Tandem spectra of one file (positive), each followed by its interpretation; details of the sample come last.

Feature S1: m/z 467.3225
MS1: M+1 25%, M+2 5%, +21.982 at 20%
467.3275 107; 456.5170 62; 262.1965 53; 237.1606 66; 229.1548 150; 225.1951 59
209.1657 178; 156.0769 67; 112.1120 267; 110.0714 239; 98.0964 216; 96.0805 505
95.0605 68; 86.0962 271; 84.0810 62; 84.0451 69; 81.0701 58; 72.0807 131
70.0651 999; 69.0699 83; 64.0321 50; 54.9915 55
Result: Tentative formulas, best first: C24H43N4O5+, score 0.67. Top candidate: [M+H]+ of C24H42N4O5. Under C24H43N4O5+: assigned ions: 229.1548 C11H21N2O3+, 225.1951 C13H25N2O+, 156.0769 C6H10N3O2+, 112.1120 C7H14N+, 110.0714 C5H8N3+, 98.0964 C6H12N+, 96.0805 C6H10N+, 95.0605 C5H7N2+, 86.0962 C5H12N+, 84.0810 C5H10N+, 84.0451 C4H6NO+, 81.0701 C6H9+, 72.0807 C4H10N+, 70.0651 C4H8N+, 69.0699 C5H9+. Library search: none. It comes off at 0.8 min. Collision energy 50.

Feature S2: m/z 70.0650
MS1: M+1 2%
70.0651 999 "precursor"; 68.0495 8; 43.0542 13 "C3H7+ (HCN lost)"; 41.0385 6 "C3H5+ (CH3N lost)"
Result: Ion formula C4H8N+; adduct and structure open. May be an in-source fragment. (p = 0.99). It comes off at 0.8 min. Collision energy 50.

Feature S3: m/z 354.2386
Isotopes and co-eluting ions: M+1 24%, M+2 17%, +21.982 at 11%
223.1438 34; 209.1286 33; 195.1490 999 "C11H19N2O+ (C7H13NO3 lost)"; 195.1129 28; 177.1387 71 "C11H17N2+ (C7H15NO4 lost)"; 167.1543 122 "C10H19N2+ (C8H13NO4 lost)"
139.0865 151 "C7H11N2O+"; 138.1277 47 "C9H16N+"; 128.0706 36; 127.0863 154 "C6H11N2O+"; 112.1120 45 "C7H14N+"; 110.0964 21
110.0599 75 "C6H8NO+"; 98.0964 101 "C6H12N+"; 96.0806 36; 95.0856 28; 86.0964 123 "C5H12N+"; 84.0807 36
83.0855 18; 82.0650 476 "C5H8N+"; 81.0699 39; 72.0808 45 "C4H10N+"; 70.0651 34; 69.0699 100 "C5H9+"
67.0543 26; 57.0699 19; 55.0542 71 "C4H7+"; 54.0338 35
Result: C18H32N3O4+; most likely C18H31N3O4 as [M+H]+. No structure assigned. (p = 0.84). It comes off at 0.8 min. Collision energy 50.

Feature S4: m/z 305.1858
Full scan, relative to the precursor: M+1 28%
296.7125 67; 292.0696 67; 247.7294 78; 192.1018 516 "C11H14NO2+ (C6H11NO lost)"; 158.1177 227 "C8H16NO2+ (C9H9NO lost)"; 146.0960 999 "C10H12N+ (C7H13NO3 lost)"
146.0818 154 "C6H12NO3+ (C11H13N lost)"; 120.0806 385 "C8H10N+ (C9H15NO3 lost)"; 112.1120 804 "C7H14N+ (C10H11NO3 lost)"; 105.0702 135 "C8H9+"; 103.0541 108 "C8H7+"; 102.0552 71 "C4H8NO2+"
101.1126 70; 92.0577 120; 91.0541 477 "C7H7+"; 86.0967 201 "C5H12N+"; 79.0541 67 "C6H7+"; 70.0651 214 "C4H8N+"
69.0698 160 "C5H9+"; 58.0651 205 "C3H8N+"; 57.9173 79; 56.0494 599 "C3H6N+"
Result: Best ion formula, uncertain: C17H25N2O3+. (p = 0.78). It comes off at 0.9 min. Collision energy 50.
Chance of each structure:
Ethylaminobenzylmethylcarbonyl group, CCCCC(C(=O)O)N1CCNC(Cc2ccccc2)C1=O as [M+H]+, p=0.22
CC(C)CC(NCCNC(Cc1ccccc1)C(=O)O)C(=O)O as [M+H-H2O]+ (in silico), p=0.04
none of these, p=0.74

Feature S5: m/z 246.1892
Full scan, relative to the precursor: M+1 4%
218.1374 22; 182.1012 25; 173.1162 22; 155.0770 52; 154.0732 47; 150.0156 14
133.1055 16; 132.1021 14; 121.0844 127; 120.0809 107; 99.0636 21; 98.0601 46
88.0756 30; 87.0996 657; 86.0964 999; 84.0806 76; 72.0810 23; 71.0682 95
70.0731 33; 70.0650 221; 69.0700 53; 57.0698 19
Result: Ion formula C12H25N2O3+; adduct and structure open. The selected precursor is its M+1 isotope peak. (p = 0.97). It comes off at 0.9 min. Collision energy 50.

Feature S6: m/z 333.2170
333.2200 30 "precursor"; 241.2716 220; 240.2685 96; 234.1486 270 "C14H20NO2+ (C5H9NO lost)"; 220.1334 97 "C13H18NO2+ (C6H11NO lost)"; 188.1434 205 "C13H18N+ (C6H11NO3 lost)"
186.1488 29; 174.1278 188 "C12H16N+ (C7H13NO3 lost)"; 140.1432 295 "C9H18N+ (C10H11NO3 lost)"; 132.0808 76 "C9H10N+"; 129.0692 34; 120.0804 105 "C8H10N+"
119.0730 57; 105.0698 145 "C8H9+"; 92.0574 390; 91.0541 999 "C7H7+"; 86.0964 81 "C5H12N+"; 84.0809 64 "C5H10N+"
79.0544 30; 72.0807 143 "C4H10N+"; 70.0651 36; 69.0699 46 "C5H9+"; 67.0544 31; 59.0685 67
58.0650 456 "C3H8N+"; 57.0698 97 "C4H9+"; 56.0494 31; 55.0542 79 "C4H7+"
Result: Best ion formula, uncertain: C19H29N2O3+. (p = 0.76) The spectrum may be mixed. It comes off at 0.8 min. Collision energy 50.

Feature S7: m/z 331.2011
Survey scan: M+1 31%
234.1494 535 "C14H20NO2+ (C5H7NO lost)"; 188.1438 245 "C13H18N+ (C6H9NO3 lost)"; 158.0367 60; 147.0420 61; 120.0806 80 "C8H10N+"; 119.8450 59
105.0699 163 "C8H9+"; 93.0636 58; 91.0542 64 "C7H7+"; 87.0998 164; 86.0964 327 "C5H12N+"; 84.0807 133 "C5H10N+"
83.0858 67 "C6H11+"; 73.0841 122; 72.0806 399 "C4H10N+"; 71.0683 168; 70.0651 999 "C4H8N+"; 69.0700 91 "C5H9+"
Result: Ion formula C19H27N2O3+; adduct and structure open. A better scan would help confirm this. (p = 0.92). It comes off at 0.9 min. Collision energy 50.

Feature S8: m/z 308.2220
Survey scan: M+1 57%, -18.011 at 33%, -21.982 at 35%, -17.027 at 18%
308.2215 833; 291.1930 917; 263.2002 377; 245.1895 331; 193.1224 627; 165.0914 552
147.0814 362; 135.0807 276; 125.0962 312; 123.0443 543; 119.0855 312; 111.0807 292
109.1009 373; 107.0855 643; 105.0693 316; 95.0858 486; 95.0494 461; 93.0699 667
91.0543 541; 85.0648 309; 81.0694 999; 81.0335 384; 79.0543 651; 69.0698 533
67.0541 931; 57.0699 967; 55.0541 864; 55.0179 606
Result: Losses from the precursor: CH3NO to 263.2002. Low-mass fragments fit 135.0807 C9H11O+, 125.0962 C8H13O+, 123.0443 C7H7O2+, 119.0855 C9H11+, 111.0807 C7H11O+, 109.1009 C8H13+, 107.0855 C8H11+, 95.0858 C7H11+, 95.0494 C6H7O+, 93.0699 C7H9+, 91.0543 C7H7+, 85.0648 C5H9O+, 81.0694 C6H9+, 81.0335 C5H5O+, 79.0543 C6H7+, 69.0698 C5H9+, 67.0541 C5H7+, 57.0699 C4H9+, 55.0541 C4H7+, 55.0179 C3H3O+. Formula: undetermined. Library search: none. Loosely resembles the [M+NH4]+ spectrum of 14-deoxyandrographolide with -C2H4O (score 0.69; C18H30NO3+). It comes off at 0.8 min. Collision energy 50.

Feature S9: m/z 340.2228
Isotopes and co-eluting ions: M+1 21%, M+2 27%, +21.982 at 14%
234.1231 30; 209.1287 54 "C11H17N2O2+ (C6H13NO2 lost)"; 181.1335 999 "C10H17N2O+ (C7H13NO3 lost)"; 181.1007 10; 164.1065 11; 163.1229 81 "C10H15N2+ (C7H15NO4 lost)"
153.1385 258 "C9H17N2+ (C8H13NO4 lost)"; 139.0866 70 "C7H11N2O+"; 138.1266 10; 136.1120 12; 128.0709 24; 124.1120 64 "C8H14N+"
113.0708 33; 110.0600 25; 107.0487 11; 96.0445 14; 86.0961 31; 84.0805 14
82.0650 403 "C5H8N+"; 81.0698 16; 70.0650 17; 69.0699 26; 67.0540 15; 60.0807 11
57.0698 16; 55.0541 44 "C4H7+"; 54.0338 37
Result: Best ion formula, uncertain: C17H30N3O4+. (p = 0.73). It comes off at 0.8 min. Collision energy 50.

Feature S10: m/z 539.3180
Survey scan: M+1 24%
272.1599 50 "C12H22N3O4+"; 268.1662 17; 254.1498 25; 250.1548 21; 234.1228 11; 222.1601 16
215.1389 95 "C10H19N2O3+"; 183.1490 56 "C10H19N2O+"; 169.1332 49 "C9H17N2O+"; 155.0814 253 "C7H11N2O2+"; 127.0864 340 "C6H11N2O+"; 120.0808 11
86.0963 67 "C5H12N+"; 84.0811 11; 77.0276 10; 72.0808 36; 70.0650 999 "C4H8N+"; 69.0697 11
Result: Tentatively CCC(C)C(NC(=O)C1CCCN1C(=O)CN)C(=O)NCC(=O)N1CCCC1C(=O)NC(C(=O)O)C(C)C or a related isomer (C25H42N6O7, [M+H]+). (p = 0.52). It comes off at 0.9 min. Collision energy 50.
Chance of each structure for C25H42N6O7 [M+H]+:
CCC(C)C(NC(=O)C1CCCN1C(=O)CN)C(=O)NCC(=O)N1CCCC1C(=O)NC(C(=O)O)C(C)C, p=0.18
CC(C)CC(NC(=O)C1CCCN1C(=O)CN)C(=O)NCC(=O)N1CCCC1C(=O)NC(C(=O)O)C(C)C (in silico), p=0.05
none of these, p=0.77

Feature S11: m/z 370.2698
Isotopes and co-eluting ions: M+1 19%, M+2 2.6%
257.1865 25; 225.1960 164 "C13H25N2O+ (C6H11NO3 lost)"; 225.1617 14; 211.1805 77 "C12H23N2O+ (C7H13NO3 lost)"; 211.1436 12; 197.2011 15
183.1857 10; 157.0971 26; 126.1277 23; 112.1120 999 "C7H14N+"; 98.0963 341 "C6H12N+"; 95.0857 19
86.0963 54 "C5H12N+"; 83.0854 13; 81.0696 20; 72.0807 19; 70.0650 43 "C4H8N+"; 69.0698 203 "C5H9+"
67.0541 13; 56.0494 56 "C3H6N+"; 55.0541 33
Result: C19H36N3O4+; most likely C19H35N3O4 as [M+H]+. No structure assigned. (p = 0.89). It comes off at 0.8 min. Collision energy 50.

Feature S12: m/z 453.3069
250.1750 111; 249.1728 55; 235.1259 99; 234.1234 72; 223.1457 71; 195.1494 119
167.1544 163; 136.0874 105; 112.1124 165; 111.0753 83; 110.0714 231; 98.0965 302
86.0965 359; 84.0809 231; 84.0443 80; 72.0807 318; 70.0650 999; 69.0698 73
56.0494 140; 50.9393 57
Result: Low-mass fragments fit 167.1544 C10H19N2+, 112.1124 C7H14N+, 110.0714 C5H8N3+, 98.0965 C6H12N+, 86.0965 C5H12N+, 84.0809 C5H10N+, 84.0443 C4H6NO+, 72.0807 C4H10N+, 70.0650 C4H8N+, 69.0698 C5H9+, 56.0494 C3H6N+. Tentative formulas, best first: C23H41N4O5+, score 0.20. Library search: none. The spectrum may be mixed. It comes off at 0.9 min. Collision energy 50.

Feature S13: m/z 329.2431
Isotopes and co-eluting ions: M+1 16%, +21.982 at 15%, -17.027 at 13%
232.1735 16; 198.1317 13; 197.1283 11; 184.1526 46; 183.1488 29; 170.1369 101
169.1335 87 "C9H17N2O+ (C8H16O3 lost)"; 87.0997 16; 86.0963 63 "C5H12N+"; 73.0839 25; 72.0806 85 "C4H10N+"; 71.0683 278
70.0650 999 "C4H8N+"; 55.0541 10
Result: Best ion formula, uncertain: C17H33N2O4+. (p = 0.51). It comes off at 0.8 min. Collision energy 50.

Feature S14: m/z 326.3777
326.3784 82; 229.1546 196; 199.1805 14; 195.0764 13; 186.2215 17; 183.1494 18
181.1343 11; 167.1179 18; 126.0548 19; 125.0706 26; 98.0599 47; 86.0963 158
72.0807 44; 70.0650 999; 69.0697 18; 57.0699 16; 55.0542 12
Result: Ion formula C22H48N+; adduct and structure open. The spectrum may be mixed. It comes off at 0.8 min. Collision energy 50.

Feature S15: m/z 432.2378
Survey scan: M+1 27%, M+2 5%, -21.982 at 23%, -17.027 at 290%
293.1747 324 "C17H25O4+ (C7H9NO2 lost)"; 289.1898 278; 238.7655 282; 233.1527 401 "C15H21O2+ (C9H13NO4 lost)"; 188.1436 352 "C13H18N+"; 176.1075 480 "C11H14NO+"
162.0916 368 "C10H12NO+"; 144.0809 298 "C10H10N+"; 91.0541 318 "C7H7+"; 86.0965 999 "C5H12N+"; 65.9866 269
Result: Best ion formula, uncertain: C24H34NO6+. A better scan would help confirm this. (p = 0.72). It comes off at 0.8 min. Collision energy 50.

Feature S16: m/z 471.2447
358.1973 53 "C16H28N3O6+ (C5H7NO2 lost)"; 314.2195 29; 261.1446 35; 225.1953 16; 211.1438 128 "C11H19N2O2+"; 197.1283 18
183.1490 198 "C10H19N2O+"; 175.1196 19; 156.0850 26; 155.0818 56 "C7H11N2O2+"; 148.0604 55 "C5H10NO4+"; 130.0498 30
129.1025 26; 128.0903 27; 127.0868 71 "C6H11N2O+"; 116.0709 20; 112.1120 79 "C7H14N+"; 102.0551 34
98.0603 34; 86.0963 465 "C5H12N+"; 84.0806 59 "C5H10N+"; 84.0443 100 "C4H6NO+"; 73.0842 22; 72.0807 354 "C4H10N+"
70.0650 999 "C4H8N+"; 69.0698 60 "C5H9+"; 56.0496 35; 55.0542 47 "C4H7+"
Result: C21H35N4O8+; most likely C21H34N4O8 as [M+H]+. No structure assigned. (p = 0.87) The spectrum may be mixed. It comes off at 0.9 min. Collision energy 50.
Chance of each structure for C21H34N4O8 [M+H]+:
CCC(C)C(NC(=O)C1CCC(=O)N1)C(=O)NC(C(=O)NC(CCC(=O)O)C(=O)O)C(C)C (in silico), p=0.15
CC(C)CC(NC(=O)C1CCC(=O)N1)C(=O)NC(C(=O)NC(CCC(=O)O)C(=O)O)C(C)C (in silico), p=0.03
none of these, p=0.82

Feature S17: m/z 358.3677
358.3679 336 "precursor"; 340.3610 20; 245.1847 16; 213.1592 17; 199.1812 98; 199.1440 28
181.1327 13; 169.1344 17; 132.1021 14; 120.0801 33; 112.1118 45 "C7H14N+"; 106.0861 33
102.0910 23; 88.0755 70 "C4H10NO+"; 87.0997 14; 86.0964 999 "C5H12N+"; 86.0601 13; 84.0805 40 "C5H10N+"
84.0443 21; 82.0650 13; 72.0806 46 "C4H10N+"; 71.0853 20; 70.0650 147 "C4H8N+"; 69.0698 61 "C5H9+"
58.0650 27; 57.0698 53 "C4H9+"; 56.0495 14; 55.0541 15
Result: Ion formula C22H48NO2+; adduct and structure open. A better scan would help confirm this. (p = 0.98) The spectrum may be mixed. It comes off at 0.9 min. Collision energy 50.

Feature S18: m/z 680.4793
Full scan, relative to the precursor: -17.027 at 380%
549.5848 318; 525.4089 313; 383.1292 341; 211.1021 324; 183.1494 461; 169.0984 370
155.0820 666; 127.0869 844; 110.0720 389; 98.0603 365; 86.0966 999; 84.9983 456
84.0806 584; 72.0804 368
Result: Best ion formula, uncertain: C42H67NO4P+. A better scan would help confirm this. It comes off at 0.9 min. Collision energy 50.

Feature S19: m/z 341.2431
296.2936 30; 183.1490 140 "C10H19N2O+ (C8H14O3 lost)"; 182.1367 40; 182.1179 16; 181.1335 27; 171.1488 107 "C9H19N2O+ (C9H14O3 lost)"
154.1225 365 "C9H16NO+ (C9H17NO3 lost)"; 153.1393 19; 119.0856 24; 118.0859 19; 114.0549 16; 109.1014 38
98.0967 20; 93.0698 22; 91.0541 26; 86.0963 258 "C5H12N+"; 84.0808 37; 84.0444 44 "C4H6NO+"
82.0651 32; 81.0699 19; 79.0538 18; 72.0806 126 "C4H10N+"; 71.0685 16; 70.0650 999 "C4H8N+"
69.0696 59 "C5H9+"; 67.0542 46 "C5H7+"; 56.0494 123 "C3H6N+"; 55.0541 58 "C4H7+"
Result: Best ion formula, uncertain: C18H33N2O4+. (p = 0.57) The spectrum may be mixed. It comes off at 0.8 min. Collision energy 50.

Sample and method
Organism or sample type: Escherichia coli
Instrument: Thermo Orbitrap Exploris 240
Material: culture supernatant
Treatment: untreated growth control
Strain: clinical isolate
Time: 2 h
Sample: timepoint: 2h
Dataset: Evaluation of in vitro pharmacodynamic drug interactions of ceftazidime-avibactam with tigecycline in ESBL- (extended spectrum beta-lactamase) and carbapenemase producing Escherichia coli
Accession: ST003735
